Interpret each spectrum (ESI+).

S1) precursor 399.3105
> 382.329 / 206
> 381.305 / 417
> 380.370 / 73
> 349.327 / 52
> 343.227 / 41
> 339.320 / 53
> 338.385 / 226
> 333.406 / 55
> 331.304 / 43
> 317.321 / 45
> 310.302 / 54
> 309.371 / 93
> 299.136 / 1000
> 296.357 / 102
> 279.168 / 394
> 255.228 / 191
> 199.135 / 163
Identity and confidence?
Ion formula C21H44NaO5+; adduct and structure open. This ion alone may not settle the call. Much of the strong signal is not assigned to this ion. Elutes at 8.7 min.

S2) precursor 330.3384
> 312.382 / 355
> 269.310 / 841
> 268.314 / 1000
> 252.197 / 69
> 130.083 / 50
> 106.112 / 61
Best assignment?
Ion formula C20H44NO2+; adduct and structure open. Elutes at 8.7 min.

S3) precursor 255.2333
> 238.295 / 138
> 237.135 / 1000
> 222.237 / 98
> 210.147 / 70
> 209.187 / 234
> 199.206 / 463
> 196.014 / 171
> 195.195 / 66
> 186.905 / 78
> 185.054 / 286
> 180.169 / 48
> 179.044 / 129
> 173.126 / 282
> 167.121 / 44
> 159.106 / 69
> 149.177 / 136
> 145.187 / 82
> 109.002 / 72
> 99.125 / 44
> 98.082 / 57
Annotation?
Ion formula C16H31O2+; adduct and structure open. A better scan would help confirm this. Much of the strong signal is not assigned to this ion. Elutes at 8.7 min.

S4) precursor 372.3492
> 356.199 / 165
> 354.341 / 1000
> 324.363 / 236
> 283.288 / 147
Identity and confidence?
Ion formula probably C22H46NO3+. Elutes at 8.8 min.

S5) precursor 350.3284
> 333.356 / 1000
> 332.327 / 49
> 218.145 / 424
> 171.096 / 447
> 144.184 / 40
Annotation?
Ion formula probably C19H44NO4+. This ion alone may not settle the call. Much of the strong signal is not assigned to this ion. Elutes at 8.8 min.

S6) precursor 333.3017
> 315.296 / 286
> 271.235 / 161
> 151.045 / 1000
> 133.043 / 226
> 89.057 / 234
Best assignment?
Ion formula C19H41O4+; adduct and structure open. A better scan would help confirm this. Much of the strong signal is not assigned to this ion. Elutes at 8.9 min.

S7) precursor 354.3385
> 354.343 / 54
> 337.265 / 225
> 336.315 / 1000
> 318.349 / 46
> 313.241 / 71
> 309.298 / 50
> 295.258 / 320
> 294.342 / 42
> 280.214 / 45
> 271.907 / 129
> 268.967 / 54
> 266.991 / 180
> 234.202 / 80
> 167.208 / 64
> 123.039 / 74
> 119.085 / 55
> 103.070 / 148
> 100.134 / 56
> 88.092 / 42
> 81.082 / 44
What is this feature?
Ion formula probably C22H44NO2+. A better scan would help confirm this. Much of the strong signal is not assigned to this ion. Elutes at 8.9 min.

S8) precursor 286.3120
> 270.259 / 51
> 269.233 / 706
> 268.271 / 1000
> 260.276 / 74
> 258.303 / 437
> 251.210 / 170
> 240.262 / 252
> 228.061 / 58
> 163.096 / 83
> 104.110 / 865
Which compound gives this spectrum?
Ion formula probably C18H40NO+. A better scan would help confirm this. Much of the strong signal is not assigned to this ion. Elutes at 8.9 min.

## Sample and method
Species: Homo sapiens
MS platform: LTQ Orbitrap Velos
Sample: time: 48 h; strain: HEK293T; material: cells; treatment: viral protein NSP7 plasmid
Dataset: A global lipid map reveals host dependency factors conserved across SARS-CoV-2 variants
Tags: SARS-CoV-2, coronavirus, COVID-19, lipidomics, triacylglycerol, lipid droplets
